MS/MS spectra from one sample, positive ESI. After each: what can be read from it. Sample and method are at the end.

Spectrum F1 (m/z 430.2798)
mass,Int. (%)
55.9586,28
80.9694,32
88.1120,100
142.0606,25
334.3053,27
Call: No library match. Formula: undetermined. Fragments with one fitting formula: 142.0606 C5H8N3O2+, 88.1120 C5H14N+. The spectrum may be mixed. It comes off at 185 s. Collision energy 30.

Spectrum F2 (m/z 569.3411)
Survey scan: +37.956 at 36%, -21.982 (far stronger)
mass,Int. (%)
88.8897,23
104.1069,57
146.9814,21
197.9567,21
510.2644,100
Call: Ion formula probably C28H52NNaO7P+. The selected precursor is its M+1 isotope peak. It comes off at 174 s. Collision energy 30.

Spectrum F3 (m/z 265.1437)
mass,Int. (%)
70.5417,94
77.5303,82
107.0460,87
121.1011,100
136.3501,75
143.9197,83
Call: Ion formula probably C15H21O4+. This ion alone may not settle the call. Some main peaks are unassigned, so the spectrum may be mixed. The spectrum may be mixed. It comes off at 136 s. Collision energy 30.

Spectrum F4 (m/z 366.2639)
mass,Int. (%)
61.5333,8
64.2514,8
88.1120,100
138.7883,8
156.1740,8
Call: Ion formula probably C21H36NO4+. A better scan would help confirm this. (p = 0.88) The spectrum may be mixed. It comes off at 135 s. Collision energy 30.
Annotated peaks: 88.1120 C5H14N+; 156.1740 C10H22N+

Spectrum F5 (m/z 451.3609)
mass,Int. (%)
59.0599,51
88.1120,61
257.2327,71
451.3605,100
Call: Ion formula C27H48NO4+; adduct and structure open. The selected precursor is its M+1 isotope peak. The spectrum may be mixed. It comes off at 165 s. Collision energy 30.

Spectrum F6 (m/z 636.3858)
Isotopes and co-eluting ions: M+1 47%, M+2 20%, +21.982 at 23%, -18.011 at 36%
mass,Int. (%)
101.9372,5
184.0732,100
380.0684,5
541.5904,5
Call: Ion formula probably C31H59NO10P+. It comes off at 181 s. Collision energy 30.
Annotated peaks: 184.0732 C5H15NO4P+

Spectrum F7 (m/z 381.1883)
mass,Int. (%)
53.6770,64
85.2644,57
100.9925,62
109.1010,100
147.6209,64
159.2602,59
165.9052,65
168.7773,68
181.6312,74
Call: Ion formula probably C18H30NaO7+. This ion alone may not settle the call. Some main peaks are unassigned, so the spectrum may be mixed. The spectrum may be mixed. It comes off at 183 s. Collision energy 30.

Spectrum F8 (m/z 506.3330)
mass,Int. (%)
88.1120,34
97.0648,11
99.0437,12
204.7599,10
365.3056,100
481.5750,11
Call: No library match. Formula: undetermined. Fragments with one fitting formula: 99.0437 C5H7O2+, 97.0648 C6H9O+, 88.1120 C5H14N+. The spectrum may be mixed. It comes off at 207 s. Collision energy 30.

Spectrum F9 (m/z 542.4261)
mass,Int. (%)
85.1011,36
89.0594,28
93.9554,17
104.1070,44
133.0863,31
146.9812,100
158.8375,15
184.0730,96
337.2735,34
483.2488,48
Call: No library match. Formula: undetermined. Fragments with one fitting formula: 104.1070 C5H14NO+, 89.0594 C4H9O2+, 85.1011 C6H13+. The spectrum may be mixed. It comes off at 134 s. Collision energy 30.

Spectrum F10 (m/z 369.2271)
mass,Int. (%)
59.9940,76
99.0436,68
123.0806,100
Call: Ion formula probably C20H33O6+. (p = 0.64) The spectrum may be mixed. It comes off at 207 s. Collision energy 30.
Annotated peaks: 99.0436 C5H7O2+; 123.0806 C8H11O+

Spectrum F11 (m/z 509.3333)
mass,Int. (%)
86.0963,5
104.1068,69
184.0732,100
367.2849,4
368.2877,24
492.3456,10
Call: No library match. Formula: undetermined. Fragments with one fitting formula: 104.1068 C5H14NO+, 86.0963 C5H12N+. The spectrum may be mixed. It comes off at 210 s. Collision energy 30.

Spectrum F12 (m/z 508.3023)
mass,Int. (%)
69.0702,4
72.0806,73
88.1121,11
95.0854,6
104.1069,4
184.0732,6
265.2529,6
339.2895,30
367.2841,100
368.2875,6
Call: Ion formula probably C24H47NO8P+. A better scan would help confirm this. (p = 0.82) The spectrum may be mixed. It comes off at 204 s. Collision energy 30.
Annotated peaks: 69.0702 C5H9+; 72.0806 C4H10N+; 88.1121 C5H14N+; 95.0854 C7H11+; 104.1069 C5H14NO+; 184.0732 C5H15NO4P+; 265.2529 C18H33O+; 339.2895 C21H39O3+ (loss of C3H8NO5P); 367.2841 C22H39O4+ (loss of C2H8NO4P)

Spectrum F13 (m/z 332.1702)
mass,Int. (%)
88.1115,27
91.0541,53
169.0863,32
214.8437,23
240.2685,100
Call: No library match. Formula: undetermined. Fragments with one fitting formula: 91.0541 C7H7+, 88.1115 C5H14N+. The spectrum may be mixed. It comes off at 136 s. Collision energy 30.

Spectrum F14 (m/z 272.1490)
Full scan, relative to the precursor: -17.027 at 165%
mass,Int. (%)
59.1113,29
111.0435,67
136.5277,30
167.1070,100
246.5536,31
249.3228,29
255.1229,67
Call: Ion formula probably C13H22NO5+. (p = 0.71). It comes off at 199 s. Collision energy 30.
Annotated peaks: 111.0435 C6H7O2+ (loss of C7H15NO3); 167.1070 C10H15O2+ (loss of C3H7NO3); 255.1229 C13H19O5+ (loss of NH3)

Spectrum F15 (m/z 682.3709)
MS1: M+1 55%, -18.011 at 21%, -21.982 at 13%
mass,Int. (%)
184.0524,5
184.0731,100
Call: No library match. Formula candidates: C35H57NO10P+ (92% of fragment height). It comes off at 138 s. Collision energy 30.

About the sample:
Organism or sample type: Caenorhabditis elegans
Mass spectrometer: Thermo Orbitrap ID-X Tribrid
Method: positive mode lipidomics, C18
Medium: NGM plates with OP50, 51 mM NaCl
Genotype: wild type
Time: day 1 adult
Material: whole worms (day 1 adults)
Sample: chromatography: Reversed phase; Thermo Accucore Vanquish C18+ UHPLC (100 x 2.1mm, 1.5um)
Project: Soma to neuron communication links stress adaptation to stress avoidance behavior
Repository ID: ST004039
